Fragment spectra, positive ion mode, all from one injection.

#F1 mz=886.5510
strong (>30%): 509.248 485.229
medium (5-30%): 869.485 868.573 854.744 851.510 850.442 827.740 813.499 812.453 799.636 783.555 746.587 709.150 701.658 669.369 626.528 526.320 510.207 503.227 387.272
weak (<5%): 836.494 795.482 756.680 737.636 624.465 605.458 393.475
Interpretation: Ion formula probably C50H81NO10P+. Eluted at 2060 s.
Fragment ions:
- 387.272 = C21H39O6+
- 626.528 = C44H68NO+
- 813.499 = C47H74O9P+

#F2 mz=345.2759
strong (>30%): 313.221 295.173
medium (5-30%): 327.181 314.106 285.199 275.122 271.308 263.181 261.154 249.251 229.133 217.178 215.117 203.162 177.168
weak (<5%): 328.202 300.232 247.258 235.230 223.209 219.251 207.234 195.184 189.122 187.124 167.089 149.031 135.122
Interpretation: Composition C23H37O2+; not identified further. This scan alone may not settle the call. Some main peaks are unassigned, so the spectrum may be mixed. Eluted at 2071 s.

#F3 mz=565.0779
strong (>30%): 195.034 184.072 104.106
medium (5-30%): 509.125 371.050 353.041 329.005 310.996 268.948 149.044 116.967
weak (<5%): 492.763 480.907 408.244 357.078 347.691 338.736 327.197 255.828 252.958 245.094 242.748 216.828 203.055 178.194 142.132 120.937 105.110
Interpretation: Low-mass fragments fit 104.106 C5H14NO+. Ranked ion formulas (unconfirmed): C16H27N2O16P2+, score 0.16. Eluted at 2048 s.

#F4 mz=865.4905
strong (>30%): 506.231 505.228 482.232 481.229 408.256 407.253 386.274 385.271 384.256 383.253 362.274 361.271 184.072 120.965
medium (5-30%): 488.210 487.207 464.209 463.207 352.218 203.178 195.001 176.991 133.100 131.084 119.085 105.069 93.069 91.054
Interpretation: Low-mass fragments fit 133.100 C10H13+, 131.084 C10H11+, 119.085 C9H11+, 105.069 C8H9+, 93.069 C7H9+, 91.054 C7H7+. Eluted at 2067 s.

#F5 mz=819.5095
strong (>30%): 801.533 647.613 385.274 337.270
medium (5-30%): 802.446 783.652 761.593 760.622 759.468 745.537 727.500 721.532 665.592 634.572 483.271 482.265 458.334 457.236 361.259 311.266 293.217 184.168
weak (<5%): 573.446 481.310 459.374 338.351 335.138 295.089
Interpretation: Ion formula probably C46H76O10P+. This ion alone may not settle the call. Some main peaks are unassigned, so the spectrum may be mixed. Eluted at 2086 s.

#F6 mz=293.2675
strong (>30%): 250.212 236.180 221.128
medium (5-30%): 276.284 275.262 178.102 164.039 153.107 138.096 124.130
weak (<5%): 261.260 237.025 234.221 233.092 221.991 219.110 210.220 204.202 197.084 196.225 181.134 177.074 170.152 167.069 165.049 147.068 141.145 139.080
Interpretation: Composition C17H33N4+; not identified further. This scan alone may not settle the call. Some main peaks are unassigned, so the spectrum may be mixed. Eluted at 2056 s.

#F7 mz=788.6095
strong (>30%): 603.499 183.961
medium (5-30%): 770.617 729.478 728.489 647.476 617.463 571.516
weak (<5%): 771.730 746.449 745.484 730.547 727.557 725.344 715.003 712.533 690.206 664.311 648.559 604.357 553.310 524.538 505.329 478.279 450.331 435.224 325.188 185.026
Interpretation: Ion formula probably C44H87NO8P+. Some main peaks are unassigned, so the spectrum may be mixed. Eluted at 2057 s.

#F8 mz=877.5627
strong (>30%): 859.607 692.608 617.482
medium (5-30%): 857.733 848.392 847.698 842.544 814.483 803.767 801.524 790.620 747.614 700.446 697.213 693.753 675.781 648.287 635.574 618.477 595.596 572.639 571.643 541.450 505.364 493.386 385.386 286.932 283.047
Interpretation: Ion formula probably C48H82N2O10P+. This ion alone may not settle the call. Confidence 0.63. Eluted at 2055 s.
Fragment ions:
- 283.047 = C11H12N2O5P+
- 493.386 = C30H53O5+
- 635.574 = C44H75O2+

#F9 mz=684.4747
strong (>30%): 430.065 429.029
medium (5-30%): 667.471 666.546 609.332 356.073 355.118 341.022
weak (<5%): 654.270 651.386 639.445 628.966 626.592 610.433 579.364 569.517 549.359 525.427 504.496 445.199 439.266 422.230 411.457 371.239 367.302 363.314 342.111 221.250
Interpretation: Reads as siloxane background ion. This scan alone may not settle the call. Confidence 0.93. Eluted at 2062 s.

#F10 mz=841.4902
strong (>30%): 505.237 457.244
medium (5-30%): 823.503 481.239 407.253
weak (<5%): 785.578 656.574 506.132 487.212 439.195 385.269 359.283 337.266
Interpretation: Ion formula probably C46H75NaO10P+. Eluted at 2089 s.

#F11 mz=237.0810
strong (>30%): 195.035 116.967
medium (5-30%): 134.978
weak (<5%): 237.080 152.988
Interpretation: Probably not a sample metabolite as such: calcium adduct ion, CaC8H21O3S+. Confidence 0.93. Eluted at 2041 s.

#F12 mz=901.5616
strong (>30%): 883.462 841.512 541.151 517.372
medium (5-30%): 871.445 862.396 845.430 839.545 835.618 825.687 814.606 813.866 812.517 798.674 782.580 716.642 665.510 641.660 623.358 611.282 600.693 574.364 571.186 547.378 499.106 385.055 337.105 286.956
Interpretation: Ion formula probably C50H82N2O10P+. This scan alone may not settle the call. Eluted at 2074 s.

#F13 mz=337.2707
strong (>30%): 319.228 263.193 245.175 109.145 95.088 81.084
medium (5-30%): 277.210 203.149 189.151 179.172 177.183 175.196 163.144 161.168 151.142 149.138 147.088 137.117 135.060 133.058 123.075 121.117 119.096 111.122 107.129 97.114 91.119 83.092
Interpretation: Ion formula probably C21H37O3+. Some main peaks are unassigned, so the spectrum may be mixed. Eluted at 2087 s.

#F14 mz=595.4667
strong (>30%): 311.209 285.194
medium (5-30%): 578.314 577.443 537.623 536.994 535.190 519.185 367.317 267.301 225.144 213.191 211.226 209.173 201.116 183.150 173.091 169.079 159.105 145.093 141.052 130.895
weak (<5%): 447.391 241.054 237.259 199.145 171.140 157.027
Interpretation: Composition C39H63O4+; not identified further. This scan alone may not settle the call. Some main peaks are unassigned, so the spectrum may be mixed. Eluted at 2051 s.

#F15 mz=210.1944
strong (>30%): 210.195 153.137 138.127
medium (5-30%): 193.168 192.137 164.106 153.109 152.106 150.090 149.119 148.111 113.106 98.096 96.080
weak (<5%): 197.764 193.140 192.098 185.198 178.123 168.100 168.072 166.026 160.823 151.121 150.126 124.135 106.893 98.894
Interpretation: Ion C12H24N3+, likely [M+H]+ of C12H23N3; structure open. Confidence 0.84. Eluted at 2071 s.
Fragment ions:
- 96.080 = C6H10N+
- 98.096 = C6H12N+
- 113.106 = C6H13N2+
- 138.127 = C9H16N+
- 149.119 = C10H15N+•
- 153.137 = C9H17N2+
- 193.168 = C12H21N2+
- 210.195 = C12H24N3+ (precursor)

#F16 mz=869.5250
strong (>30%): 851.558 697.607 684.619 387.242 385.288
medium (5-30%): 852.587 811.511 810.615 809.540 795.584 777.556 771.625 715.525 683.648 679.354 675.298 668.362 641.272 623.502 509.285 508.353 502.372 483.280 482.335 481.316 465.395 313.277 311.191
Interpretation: Ion formula probably C50H78O10P+. This ion alone may not settle the call. Some main peaks are unassigned, so the spectrum may be mixed. Eluted at 2080 s.

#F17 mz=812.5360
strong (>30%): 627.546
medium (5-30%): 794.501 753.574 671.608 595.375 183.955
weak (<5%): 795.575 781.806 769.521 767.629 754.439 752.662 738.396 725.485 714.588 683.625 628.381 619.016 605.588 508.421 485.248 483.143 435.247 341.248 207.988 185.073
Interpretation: Ion formula probably C44H79NO10P+. Eluted at 2088 s.
Fragment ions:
- 627.546 = C38H76O4P+

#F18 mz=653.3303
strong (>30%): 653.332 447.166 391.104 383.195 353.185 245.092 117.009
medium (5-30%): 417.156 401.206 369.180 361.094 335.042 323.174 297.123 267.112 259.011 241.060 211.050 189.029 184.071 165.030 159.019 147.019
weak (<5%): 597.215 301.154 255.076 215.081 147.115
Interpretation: Ion formula probably C34H55O8P2+. Confidence 0.57. Eluted at 2080 s.
Fragment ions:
- 147.019 = C5H8O3P+
- 159.019 = C6H8O3P+
- 165.030 = C5H10O4P+
- 189.029 = C7H10O4P+
- 211.050 = C10H12O3P+
- 215.081 = C10H16O3P+
- 241.060 = C11H14O4P+
- 245.092 = C11H18O4P+
- 259.011 = C6H13O7P2+
- 267.112 = C14H20O3P+
- 297.123 = C15H22O4P+
- 323.174 = C18H28O3P+
- 335.042 = C12H17O7P2+
- 353.185 = C19H30O4P+
- 361.094 = C15H23O6P2+
- 369.180 = C19H30O5P+
- 383.195 = C20H32O5P+
- 391.104 = C16H25O7P2+
- 417.156 = C19H31O6P2+
- 447.166 = C20H33O7P2+
- 653.332 = C34H55O8P2+ (precursor)

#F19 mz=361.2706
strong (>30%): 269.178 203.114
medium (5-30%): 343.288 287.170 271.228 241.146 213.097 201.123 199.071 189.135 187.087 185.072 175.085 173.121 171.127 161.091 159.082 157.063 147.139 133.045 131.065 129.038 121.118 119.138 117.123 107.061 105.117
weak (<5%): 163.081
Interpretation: Ion formula probably C23H37O3+. Some main peaks are unassigned, so the spectrum may be mixed. Eluted at 2079 s.

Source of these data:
Sample origin: Mus musculus
This injection: strain: C57BL/6J; method: LC-MS/MS lipidomics, HSS T3 column, Velos Orbitrap, positive mode; material: lung
Title: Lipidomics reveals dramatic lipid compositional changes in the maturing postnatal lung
